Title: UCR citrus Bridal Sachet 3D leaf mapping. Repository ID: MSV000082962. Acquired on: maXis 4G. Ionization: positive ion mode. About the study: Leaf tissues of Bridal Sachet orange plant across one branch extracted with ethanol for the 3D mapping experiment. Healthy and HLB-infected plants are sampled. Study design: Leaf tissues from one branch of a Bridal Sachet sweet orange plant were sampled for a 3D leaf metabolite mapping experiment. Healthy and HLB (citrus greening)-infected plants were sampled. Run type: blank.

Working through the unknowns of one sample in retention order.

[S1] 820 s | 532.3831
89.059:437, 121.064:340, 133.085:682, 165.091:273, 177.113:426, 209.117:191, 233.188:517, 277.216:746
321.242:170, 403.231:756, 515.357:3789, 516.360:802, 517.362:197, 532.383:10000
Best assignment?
Mass differences fit NH3 to 515.357. Fragment formulas: 515.357 C28H51O8+, 403.231 C20H35O8+, 277.216 C18H29O2+, 209.117 C12H17O3+, 121.064 C8H9O+. [M+NH4]+ of C28H50O8, probably CC(C)(C)CC(C)(C)c1ccc(OCCOCCOCCOCCOCCOCCOCCO)cc1. Likely class: Benzene and substituted derivatives.
Chance of each structure for C28H50O8 [M+NH4]+: CC(C)(C)CC(C)(C)c1ccc(OCCOCCOCCOCCOCCOCCOCCO)cc1 76%; CCCCCC(C)(C)c1ccc(OCCOCCOCCOCCOCCOCCOCCO)cc1 4%; other 20%

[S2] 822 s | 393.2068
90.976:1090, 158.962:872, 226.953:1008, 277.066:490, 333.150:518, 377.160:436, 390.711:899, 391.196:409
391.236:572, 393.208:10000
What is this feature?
The ion is C16H34NaO9+. Another ion of the same compound would help confirm this.

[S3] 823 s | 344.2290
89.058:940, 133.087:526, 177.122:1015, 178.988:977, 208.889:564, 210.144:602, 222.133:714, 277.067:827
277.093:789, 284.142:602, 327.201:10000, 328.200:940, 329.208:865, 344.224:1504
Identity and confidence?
Mass differences fit NH3 to 327.201. C14H30O8, seen as [M+NH4]+; assigned to heptaethylene glycol, OCCOCCOCCOCCOCCOCCOCCO. Likely class: Organooxygen compounds. A better scan would help confirm this.
Chance of each structure for C14H30O8 [M+NH4]+: heptaethylene glycol, OCCOCCOCCOCCOCCOCCOCCO 91%; other 9%

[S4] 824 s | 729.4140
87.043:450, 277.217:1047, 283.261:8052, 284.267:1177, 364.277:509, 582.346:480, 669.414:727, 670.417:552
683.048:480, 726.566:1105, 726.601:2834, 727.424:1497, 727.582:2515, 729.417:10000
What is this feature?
The ion is C36H66KO12+. Another ion of the same compound would help confirm this.

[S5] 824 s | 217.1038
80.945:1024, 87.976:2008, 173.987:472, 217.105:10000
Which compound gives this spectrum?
Reads as inorganic or metal-containing ion. A better scan would help confirm this.

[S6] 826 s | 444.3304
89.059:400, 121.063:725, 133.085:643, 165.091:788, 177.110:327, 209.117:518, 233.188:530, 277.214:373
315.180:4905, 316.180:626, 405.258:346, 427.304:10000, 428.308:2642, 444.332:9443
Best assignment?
Mass differences fit NH3 to 427.304. Assigned ions: 427.304 C24H43O6+, 315.180 C16H27O6+, 209.117 C12H17O3+, 121.063 C8H9O+. [M+NH4]+ of C24H42O6, probably CC(C)(C)CC(C)(C)c1ccc(OCCOCCOCCOCCOCCO)cc1. Likely class: Benzene and substituted derivatives.
Chance of each structure for C24H42O6 [M+NH4]+: CC(C)(C)CC(C)(C)c1ccc(OCCOCCOCCOCCOCCO)cc1 75%; CCCCCC(C)(C)c1ccc(OCCOCCOCCOCCOCCO)cc1 5%; other 20%

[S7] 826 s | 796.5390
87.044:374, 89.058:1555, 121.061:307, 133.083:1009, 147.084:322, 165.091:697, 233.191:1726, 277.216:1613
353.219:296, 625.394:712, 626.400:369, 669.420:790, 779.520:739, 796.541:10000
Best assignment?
Peaks explained: 779.520 C40H75O14+, 277.216 C18H29O2+, 89.058 C4H9O2+, 87.044 C4H7O2+. Tentative composition C40H78NO14+.
Chance of each structure for C40H74O14 [M+NH4]+: Triton X-100.13, CC(C)(C)CC(C)(C)c1ccc(OCCOCCOCCOCCOCCOCCOCCOCCOCCOCCOCCOCCOCCO)cc1 35%; CCCCCCCCc1ccc(OCCOCCOCCOCCOCCOCCOCCOCCOCCOCCOCCOCCOCCO)cc1 9%; other 56%

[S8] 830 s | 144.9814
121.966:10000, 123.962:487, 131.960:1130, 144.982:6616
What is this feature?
Reads as inorganic or metal-containing ion.

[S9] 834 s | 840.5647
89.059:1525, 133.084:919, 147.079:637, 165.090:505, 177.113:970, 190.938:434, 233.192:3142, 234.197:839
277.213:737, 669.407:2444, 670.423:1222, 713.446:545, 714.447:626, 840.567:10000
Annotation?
The ion is C42H82NO15+. A better scan would help confirm this.

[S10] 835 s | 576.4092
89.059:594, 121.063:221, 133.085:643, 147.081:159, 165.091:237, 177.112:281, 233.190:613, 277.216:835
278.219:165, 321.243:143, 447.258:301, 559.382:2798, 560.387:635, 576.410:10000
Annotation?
Mass differences fit NH3 to 559.382. Assigned ions: 559.382 C30H55O9+, 277.216 C18H29O2+. [M+NH4]+ of C30H54O9, probably Anapoe-X-114, CC(C)(C)CC(C)(C)c1ccc(OCCOCCOCCOCCOCCOCCOCCOCCO)cc1. Likely class: Benzene and substituted derivatives.
Chance of each structure for C30H54O9 [M+NH4]+: Anapoe-X-114, CC(C)(C)CC(C)(C)c1ccc(OCCOCCOCCOCCOCCOCCOCCOCCO)cc1 75%; CCCCCCCCc1ccc(OCCOCCOCCOCCOCCOCCOCCOCCO)cc1 4%; other 21%

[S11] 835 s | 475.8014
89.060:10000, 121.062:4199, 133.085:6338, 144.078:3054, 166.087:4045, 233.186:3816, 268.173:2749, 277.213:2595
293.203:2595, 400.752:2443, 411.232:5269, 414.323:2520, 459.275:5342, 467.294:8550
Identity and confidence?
By mass alone: 89.060 C4H9O2+. Commonly read as 89.060 (polyethylene glycol unit), though other structures fit. No confident formula. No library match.

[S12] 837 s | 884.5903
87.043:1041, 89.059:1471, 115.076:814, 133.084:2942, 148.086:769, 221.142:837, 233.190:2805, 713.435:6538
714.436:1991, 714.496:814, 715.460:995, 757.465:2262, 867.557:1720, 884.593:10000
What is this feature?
Mass differences fit NH3 to 867.557. By mass alone: 89.059 C4H9O2+, 87.043 C4H7O2+. Commonly read as 89.059 (polyethylene glycol unit), though other structures fit. No confident formula. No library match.

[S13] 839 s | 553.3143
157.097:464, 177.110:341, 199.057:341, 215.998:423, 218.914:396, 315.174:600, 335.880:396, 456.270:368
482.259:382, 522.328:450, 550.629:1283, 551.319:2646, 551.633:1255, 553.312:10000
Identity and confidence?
Tentative composition C28H50KO8+. Another ion of the same compound would help confirm this.

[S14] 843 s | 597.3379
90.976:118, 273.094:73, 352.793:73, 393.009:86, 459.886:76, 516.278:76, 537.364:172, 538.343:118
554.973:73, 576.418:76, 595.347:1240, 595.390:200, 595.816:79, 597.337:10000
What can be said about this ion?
The ion is C30H54KO9+. Another ion of the same compound would help confirm this.

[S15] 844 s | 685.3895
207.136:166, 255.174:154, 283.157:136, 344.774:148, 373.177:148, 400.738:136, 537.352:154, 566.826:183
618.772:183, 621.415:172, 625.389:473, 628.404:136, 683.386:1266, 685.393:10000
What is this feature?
The ion is C34H62KO11+. Another ion of the same compound would help confirm this.
